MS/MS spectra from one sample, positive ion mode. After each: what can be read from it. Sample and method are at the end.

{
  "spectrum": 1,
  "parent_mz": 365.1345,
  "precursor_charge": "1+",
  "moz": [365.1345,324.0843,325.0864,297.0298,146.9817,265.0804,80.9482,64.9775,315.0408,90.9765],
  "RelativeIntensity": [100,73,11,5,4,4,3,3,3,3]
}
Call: Best ion formula, uncertain: C20H22NaO5+. A better scan would help confirm this. Retention 3.2 min.

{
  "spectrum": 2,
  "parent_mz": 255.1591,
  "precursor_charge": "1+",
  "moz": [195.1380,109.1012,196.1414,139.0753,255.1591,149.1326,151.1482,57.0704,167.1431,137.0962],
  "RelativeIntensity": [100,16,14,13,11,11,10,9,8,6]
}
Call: Likely formula C14H22O4 ([M+H]+, ion C14H23O4+). Estimated probability 0.90. Retention 3.3 min.
Peak assignments: 255.1591: C14H23O4+ (precursor) | 195.1380: C12H19O2+ (loss of C2H4O2) | 167.1431: C11H19O+ (loss of C3H4O3) | 151.1482: C11H19+ | 149.1326: C11H17+ | 139.0753: C8H11O2+ | 137.0962: C9H13O+ | 109.1012: C8H13+ | 57.0704: C4H9+

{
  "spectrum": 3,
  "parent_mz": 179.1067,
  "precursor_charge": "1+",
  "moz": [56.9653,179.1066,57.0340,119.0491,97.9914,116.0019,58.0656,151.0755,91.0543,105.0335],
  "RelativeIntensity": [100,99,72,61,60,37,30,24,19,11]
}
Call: Likely formula C11H14O2 ([M+H]+, ion C11H15O2+). Retention 3.5 min.

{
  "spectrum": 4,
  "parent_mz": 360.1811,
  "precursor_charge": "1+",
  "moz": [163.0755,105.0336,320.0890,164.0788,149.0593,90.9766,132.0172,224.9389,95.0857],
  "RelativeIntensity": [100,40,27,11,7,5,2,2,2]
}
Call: [M+NH4]+ of C20H22O5; best candidate, uncertain: Di(propylene glycol) dibenzoate, CC(COCC(C)OC(=O)c1ccccc1)OC(=O)c1ccccc1. Likely class: Benzene and substituted derivatives. Estimated probability 0.61. Retention 3.4 min.
Peak assignments: 163.0755: C10H11O2+ | 149.0593: C9H9O2+ | 105.0336: C7H5O+
Chance of each structure for C20H22O5 [M+NH4]+: Di(propylene glycol) dibenzoate, CC(COCC(C)OC(=O)c1ccccc1)OC(=O)c1ccccc1 0.61 | 2-(2-benzoyloxypropoxy)propyl benzoate, CC(COC(=O)c1ccccc1)OCC(C)OC(=O)c1ccccc1 0.14 | 2-(1-benzoyloxypropan-2-yloxy)propyl benzoate, CC(COC(=O)c1ccccc1)OC(C)COC(=O)c1ccccc1 0.06 | 3-(3-benzoyloxypropoxy)propyl benzoate, O=C(OCCCOCCCOC(=O)c1ccccc1)c1ccccc1 0.04 | none of these 0.15

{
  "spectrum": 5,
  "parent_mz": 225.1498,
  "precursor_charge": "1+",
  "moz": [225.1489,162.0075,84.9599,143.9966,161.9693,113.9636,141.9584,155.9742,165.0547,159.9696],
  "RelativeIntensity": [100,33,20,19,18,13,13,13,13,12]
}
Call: Composition C13H21O3+; not identified further. A better scan would help confirm this. Much of the strong signal is not assigned to this ion. Retention 3.3 min.

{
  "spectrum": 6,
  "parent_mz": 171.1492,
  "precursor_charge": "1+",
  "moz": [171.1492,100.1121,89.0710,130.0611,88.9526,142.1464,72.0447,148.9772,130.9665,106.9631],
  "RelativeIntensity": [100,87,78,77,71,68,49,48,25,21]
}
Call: Likely formula C9H18N2O ([M+H]+, ion C9H19N2O+). Estimated probability 0.90. Retention 3.2 min.
Peak assignments: 171.1492: C9H19N2O+ (precursor) | 100.1121: C6H14N+ (loss of C3H5NO) | 89.0710: C3H9N2O+ (loss of C6H10) | 72.0447: C3H6NO+ (loss of C6H13N)
Chance of each structure for C9H18N2O [M+H]+: 2-amino-N-cyclohexylpropanamide, CC(N)C(=O)NC1CCCCC1 0.19 | 1-Cyclohexyl-3-ethylurea, CCNC(=O)NC1CCCCC1 0.08 | none of these 0.73

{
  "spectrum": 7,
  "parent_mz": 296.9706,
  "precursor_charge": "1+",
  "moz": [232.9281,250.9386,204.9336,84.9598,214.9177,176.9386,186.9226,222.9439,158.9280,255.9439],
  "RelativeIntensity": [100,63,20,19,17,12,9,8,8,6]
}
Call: Reads as inorganic or metal-containing ion. Estimated probability 0.80. Retention 3.2 min.

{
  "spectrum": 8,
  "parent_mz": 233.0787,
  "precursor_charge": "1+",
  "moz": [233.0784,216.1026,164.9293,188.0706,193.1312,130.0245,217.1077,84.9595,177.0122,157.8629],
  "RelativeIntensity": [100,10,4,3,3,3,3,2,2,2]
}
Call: Best ion formula, uncertain: C11H14NaO4+. A better scan would help confirm this. Retention 3.4 min.

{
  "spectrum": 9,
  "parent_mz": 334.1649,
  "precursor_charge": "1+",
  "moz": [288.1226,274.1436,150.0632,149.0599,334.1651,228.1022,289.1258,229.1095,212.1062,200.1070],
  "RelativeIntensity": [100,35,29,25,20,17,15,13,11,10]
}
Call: Likely formula C18H23NO5 ([M+H]+, ion C18H24NO5+). Estimated probability 0.88. Retention 3.3 min.
Peak assignments: 334.1651: C18H24NO5+ (precursor) | 288.1226: C16H18NO4+ (loss of C2H6O) | 274.1436: C16H20NO3+ (loss of C2H4O2) | 229.1095: C14H15NO2+• | 228.1022: C14H14NO2+ | 212.1062: C14H14NO+ | 200.1070: C13H14NO+ | 149.0599: C9H9O2+

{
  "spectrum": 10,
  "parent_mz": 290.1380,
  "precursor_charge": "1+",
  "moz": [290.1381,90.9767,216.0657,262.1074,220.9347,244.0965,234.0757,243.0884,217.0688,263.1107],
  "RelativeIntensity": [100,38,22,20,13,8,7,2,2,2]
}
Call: Likely formula C16H19NO4 ([M+H]+, ion C16H20NO4+). Estimated probability 0.85. Retention 3.3 min.
Peak assignments: 290.1381: C16H20NO4+ (precursor) | 262.1074: C14H16NO4+ (loss of C2H4) | 244.0965: C14H14NO3+ (loss of C2H6O) | 234.0757: C12H12NO4+ (loss of C4H8) | 216.0657: C12H10NO3+ (loss of C4H10O)

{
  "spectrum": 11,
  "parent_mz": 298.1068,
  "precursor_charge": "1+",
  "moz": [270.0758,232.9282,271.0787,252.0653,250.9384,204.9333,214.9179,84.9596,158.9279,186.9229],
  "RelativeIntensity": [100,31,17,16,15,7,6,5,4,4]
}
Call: Likely formula C17H15NO4 ([M+H]+, ion C17H16NO4+). Estimated probability 0.75. Retention 3.4 min.
Peak assignments: 270.0758: C15H12NO4+ (loss of C2H4) | 252.0653: C15H10NO3+ (loss of C2H6O)

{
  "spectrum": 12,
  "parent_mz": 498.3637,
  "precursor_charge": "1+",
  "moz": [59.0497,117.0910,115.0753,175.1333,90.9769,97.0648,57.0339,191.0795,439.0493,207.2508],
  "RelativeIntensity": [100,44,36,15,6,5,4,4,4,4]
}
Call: Likely formula C24H48O9 ([M+NH4]+, ion C24H52NO9+). Estimated probability 0.87. Retention 3.2 min.
Peak assignments: 175.1333: C9H19O3+ | 117.0910: C6H13O2+ | 115.0753: C6H11O2+ | 97.0648: C6H9O+ | 59.0497: C3H7O+ | 57.0339: C3H5O+

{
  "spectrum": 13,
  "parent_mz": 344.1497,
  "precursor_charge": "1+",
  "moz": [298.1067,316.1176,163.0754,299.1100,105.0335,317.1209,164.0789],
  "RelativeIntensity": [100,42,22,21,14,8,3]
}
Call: Likely formula C19H21NO5 ([M+H]+, ion C19H22NO5+). Estimated probability 0.84. Retention 3.3 min.
Peak assignments: 316.1176: C17H18NO5+ (loss of C2H4) | 298.1067: C17H16NO4+ (loss of C2H6O) | 163.0754: C10H11O2+ | 105.0335: C7H5O+

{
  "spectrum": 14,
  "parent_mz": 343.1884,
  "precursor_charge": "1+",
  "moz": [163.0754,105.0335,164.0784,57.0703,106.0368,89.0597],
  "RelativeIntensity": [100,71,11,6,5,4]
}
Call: Best ion formula, uncertain: C16H27N2O6+. A better scan would help confirm this. Estimated probability 0.75. Retention 3.2 min.
Peak assignments: 163.0754: C10H11O2+ | 105.0335: C7H5O+ | 57.0703: C4H9+

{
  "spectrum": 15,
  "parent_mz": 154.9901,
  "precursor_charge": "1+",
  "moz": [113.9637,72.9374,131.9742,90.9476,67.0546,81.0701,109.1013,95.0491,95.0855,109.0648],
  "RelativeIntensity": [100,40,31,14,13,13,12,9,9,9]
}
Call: Reads as iron adduct ion (FeC4H7N2O+). Estimated probability 0.96. Retention 3.1 min.

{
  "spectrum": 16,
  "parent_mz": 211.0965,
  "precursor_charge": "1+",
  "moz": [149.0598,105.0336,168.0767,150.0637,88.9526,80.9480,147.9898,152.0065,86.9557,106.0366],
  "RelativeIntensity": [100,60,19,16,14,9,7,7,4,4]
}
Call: [M+H]+ of C11H14O4; best candidate, uncertain: 2-(2-Hydroxyethoxy)ethyl benzoate, O=C(OCCOCCO)c1ccccc1. Estimated probability 0.57. Retention 3.5 min.
Peak assignments: 149.0598: C9H9O2+ (loss of C2H6O2) | 105.0336: C7H5O+
Chance of each structure for C11H14O4 [M+H]+: 2-(2-Hydroxyethoxy)ethyl benzoate, O=C(OCCOCCO)c1ccccc1 0.57 | none of these 0.43

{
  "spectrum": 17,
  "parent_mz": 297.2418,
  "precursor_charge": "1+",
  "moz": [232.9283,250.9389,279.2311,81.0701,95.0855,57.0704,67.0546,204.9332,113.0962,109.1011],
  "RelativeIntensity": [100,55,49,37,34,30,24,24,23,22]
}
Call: Composition C18H33O3+; not identified further. Estimated probability 0.97. Retention 3.4 min.
Peak assignments: 279.2311: C18H31O2+ (loss of H2O) | 113.0962: C7H13O+ | 109.1011: C8H13+ | 95.0855: C7H11+ | 81.0701: C6H9+ | 67.0546: C5H7+ | 57.0704: C4H9+

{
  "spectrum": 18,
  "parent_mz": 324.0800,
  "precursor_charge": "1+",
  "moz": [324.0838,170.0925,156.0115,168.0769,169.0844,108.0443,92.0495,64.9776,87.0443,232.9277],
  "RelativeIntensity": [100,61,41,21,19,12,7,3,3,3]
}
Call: Candidate ion formulas, none certain: C17H14N3O2S+ (score 0.80, explains 78%). The first would be C17H13N3O2S as [M+H]+. Under C17H14N3O2S+: fragment formulas: 156.0115 C6H6NO2S+, 108.0443 C6H6NO+, 92.0495 C6H6N+, 87.0443 C4H7O2+. Retention 3.2 min.

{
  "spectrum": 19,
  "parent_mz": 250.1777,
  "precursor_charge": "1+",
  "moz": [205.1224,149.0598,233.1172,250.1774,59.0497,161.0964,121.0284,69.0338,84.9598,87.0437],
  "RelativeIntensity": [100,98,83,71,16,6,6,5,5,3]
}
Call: Composition C13H25NNaO2+; not identified further. This ion alone may not settle the call. Much of the strong signal is not assigned to this ion. Retention 3.1 min.

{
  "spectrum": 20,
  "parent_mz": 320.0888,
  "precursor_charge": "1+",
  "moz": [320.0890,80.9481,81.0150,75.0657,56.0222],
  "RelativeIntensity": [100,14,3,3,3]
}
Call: Best ion formula, uncertain: C17H15NNaO4+. This ion alone may not settle the call. Retention 3.4 min.

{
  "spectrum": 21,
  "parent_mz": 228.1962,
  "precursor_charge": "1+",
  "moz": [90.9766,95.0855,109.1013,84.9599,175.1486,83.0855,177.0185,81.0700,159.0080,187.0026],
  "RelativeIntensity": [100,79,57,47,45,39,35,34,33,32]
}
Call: Best ion formula, uncertain: C13H26NO2+. Estimated probability 0.78. Retention 3.1 min.
Peak assignments: 175.1486: C13H19+ (loss of 2 H2O + NH3) | 109.1013: C8H13+ | 95.0855: C7H11+ | 83.0855: C6H11+ | 81.0700: C6H9+

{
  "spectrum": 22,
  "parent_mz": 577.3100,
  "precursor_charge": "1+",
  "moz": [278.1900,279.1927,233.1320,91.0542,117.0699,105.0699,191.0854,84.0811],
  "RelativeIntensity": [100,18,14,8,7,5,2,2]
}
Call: Small ions: 117.0699 C9H9+, 91.0542 C7H7+. Retention 3.4 min.

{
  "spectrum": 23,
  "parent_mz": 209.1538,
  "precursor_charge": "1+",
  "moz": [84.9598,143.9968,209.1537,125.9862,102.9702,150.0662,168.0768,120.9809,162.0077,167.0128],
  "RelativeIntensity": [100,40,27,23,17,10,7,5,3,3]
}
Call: Composition C13H21O2+; not identified further. A better scan would help confirm this. Much of the strong signal is not assigned to this ion. Retention 3.5 min.

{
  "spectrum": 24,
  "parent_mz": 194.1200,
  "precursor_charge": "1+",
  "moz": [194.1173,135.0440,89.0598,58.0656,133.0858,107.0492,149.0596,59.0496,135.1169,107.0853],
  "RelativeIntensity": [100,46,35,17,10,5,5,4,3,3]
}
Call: Likely formula C11H15NO2 ([M+H]+, ion C11H16NO2+). Estimated probability 0.84. Retention 3.2 min.
Peak assignments: 194.1173: C11H16NO2+ (precursor) | 149.0596: C9H9O2+ (loss of C2H7N) | 135.1169: C10H15+ (loss of CHNO2) | 135.0440: C8H7O2+ (loss of C3H9N) | 107.0853: C8H11+ (loss of C3H5NO2) | 107.0492: C7H7O+ (loss of C4H9NO) | 59.0496: C3H7O+ | 58.0656: C3H8N+

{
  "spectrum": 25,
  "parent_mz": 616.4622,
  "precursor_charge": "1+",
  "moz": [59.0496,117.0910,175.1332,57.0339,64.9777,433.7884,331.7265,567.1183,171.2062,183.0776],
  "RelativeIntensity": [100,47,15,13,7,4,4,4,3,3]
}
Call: Likely PPG (10), CC(O)COC(C)COC(C)COC(C)COC(C)COC(C)COC(C)COC(C)COC(C)COC(C)CO (C30H62O11, [M+NH4]+). Likely class: Organooxygen compounds. Estimated probability 0.80. Retention 3.5 min.
Peak assignments: 175.1332: C9H19O3+ | 117.0910: C6H13O2+ | 59.0496: C3H7O+ | 57.0339: C3H5O+
Chance of each structure for C30H62O11 [M+NH4]+: PPG (10), CC(O)COC(C)COC(C)COC(C)COC(C)COC(C)COC(C)COC(C)COC(C)COC(C)CO 0.80 | CC(O)COC(C)COC(C)COC(C)COC(C)COCC(C)OCC(C)OCC(C)OCC(C)OCC(C)O 0.06 | none of these 0.14

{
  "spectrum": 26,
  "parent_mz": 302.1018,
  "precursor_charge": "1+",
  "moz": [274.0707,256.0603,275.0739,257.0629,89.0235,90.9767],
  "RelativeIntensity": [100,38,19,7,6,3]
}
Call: Best ion formula, uncertain: C16H16NO5+. Estimated probability 0.82. Retention 3.2 min.
Peak assignments: 274.0707: C14H12NO5+ (loss of C2H4) | 256.0603: C14H10NO4+ (loss of C2H6O) | 89.0235: C3H5O3+
Chance of each structure for C16H15NO5 [M+H]+: CCOC(=O)c1cn2c(cc1=O)-c1cc(O)c(O)cc1CC2 0.07 | CCOC(=O)c1cn2c3c(cc(OC)cc3c1=O)C(=O)CC2 0.07 | none of these 0.86

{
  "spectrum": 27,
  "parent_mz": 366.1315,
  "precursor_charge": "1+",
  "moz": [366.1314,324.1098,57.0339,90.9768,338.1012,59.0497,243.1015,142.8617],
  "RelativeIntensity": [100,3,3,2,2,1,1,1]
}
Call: Composition C19H21NNaO5+; not identified further. This ion alone may not settle the call. Retention 3.3 min.

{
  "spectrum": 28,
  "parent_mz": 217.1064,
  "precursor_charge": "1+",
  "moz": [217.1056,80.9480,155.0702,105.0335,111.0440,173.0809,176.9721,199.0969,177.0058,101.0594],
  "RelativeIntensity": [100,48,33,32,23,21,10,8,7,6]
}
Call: Best ion formula, uncertain: C10H17O5+. Possibly formed in the source. Estimated probability 0.54. Retention 3.2 min.
Peak assignments: 217.1056: C10H17O5+ (precursor) | 199.0969: C10H15O4+ (loss of H2O) | 173.0809: C8H13O4+ (loss of C2H4O) | 155.0702: C8H11O3+ (loss of C2H6O2) | 111.0440: C6H7O2+ | 105.0335: C7H5O+ | 101.0594: C5H9O2+

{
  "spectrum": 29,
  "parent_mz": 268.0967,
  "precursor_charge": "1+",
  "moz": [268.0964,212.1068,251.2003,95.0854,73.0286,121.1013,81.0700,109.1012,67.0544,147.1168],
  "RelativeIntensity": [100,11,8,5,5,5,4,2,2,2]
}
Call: Composition C16H14NO3+; not identified further. A better scan would help confirm this. Retention 3.3 min.

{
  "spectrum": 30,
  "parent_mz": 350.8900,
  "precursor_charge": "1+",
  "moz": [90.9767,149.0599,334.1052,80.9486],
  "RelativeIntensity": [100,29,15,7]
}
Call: Reads as inorganic or metal-containing ion. Estimated probability 0.80. Retention 3.5 min.

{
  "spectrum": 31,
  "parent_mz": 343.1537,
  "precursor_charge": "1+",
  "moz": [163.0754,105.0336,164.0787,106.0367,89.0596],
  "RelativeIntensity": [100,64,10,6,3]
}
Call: [M+H]+ of C20H22O5; best candidate, uncertain: Di(propylene glycol) dibenzoate, CC(COCC(C)OC(=O)c1ccccc1)OC(=O)c1ccccc1. Estimated probability 0.61. Retention 3.2 min.
Peak assignments: 163.0754: C10H11O2+ | 105.0336: C7H5O+
Chance of each structure for C20H22O5 [M+H]+: Di(propylene glycol) dibenzoate, CC(COCC(C)OC(=O)c1ccccc1)OC(=O)c1ccccc1 0.61 | 2-(2-benzoyloxypropoxy)propyl benzoate, CC(COC(=O)c1ccccc1)OCC(C)OC(=O)c1ccccc1 0.11 | 3-(3-benzoyloxypropoxy)propyl benzoate, O=C(OCCCOCCCOC(=O)c1ccccc1)c1ccccc1 0.10 | 2-(1-benzoyloxypropan-2-yloxy)propyl benzoate, CC(COC(=O)c1ccccc1)OC(C)COC(=O)c1ccccc1 0.09 | none of these 0.09

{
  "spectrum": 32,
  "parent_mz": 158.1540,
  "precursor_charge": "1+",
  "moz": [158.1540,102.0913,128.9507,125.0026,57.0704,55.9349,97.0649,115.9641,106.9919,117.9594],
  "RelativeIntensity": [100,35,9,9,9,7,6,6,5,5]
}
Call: Likely formula C9H19NO ([M+H]+, ion C9H20NO+). Retention 3.2 min.

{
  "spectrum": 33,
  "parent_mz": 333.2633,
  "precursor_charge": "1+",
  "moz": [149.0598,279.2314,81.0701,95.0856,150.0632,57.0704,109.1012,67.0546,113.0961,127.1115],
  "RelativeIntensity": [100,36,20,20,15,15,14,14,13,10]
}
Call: Composition C18H37O5+; not identified further. Likely class: Fatty Acyls. Estimated probability 1.00. Retention 3.4 min.
Peak assignments: 279.2314: C18H31O2+ (loss of 3 H2O) | 127.1115: C8H15O+ | 113.0961: C7H13O+ | 109.1012: C8H13+ | 95.0856: C7H11+ | 81.0701: C6H9+ | 67.0546: C5H7+ | 57.0704: C4H9+

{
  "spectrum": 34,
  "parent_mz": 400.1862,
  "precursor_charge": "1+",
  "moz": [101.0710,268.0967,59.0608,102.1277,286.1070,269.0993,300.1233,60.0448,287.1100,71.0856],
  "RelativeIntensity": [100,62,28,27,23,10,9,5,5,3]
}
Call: Candidate ion formulas, none certain: C21H26N3O5+ (score 0.67, explains 87%). The first would be C21H25N3O5 as [M+H]+. Under C21H26N3O5+: peaks explained: 300.1233 C17H18NO4+, 286.1070 C16H16NO4+, 268.0967 C16H14NO3+, 102.1277 C6H16N+, 101.0710 C4H9N2O+, 60.0448 C2H6NO+, 59.0608 C2H7N2+. Retention 3.3 min.

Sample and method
Species: Homo sapiens
Mass spectrometer: Q Exactive
Method: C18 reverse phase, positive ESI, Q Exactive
Extract: ethanol-water (9:1)
Run type: standard
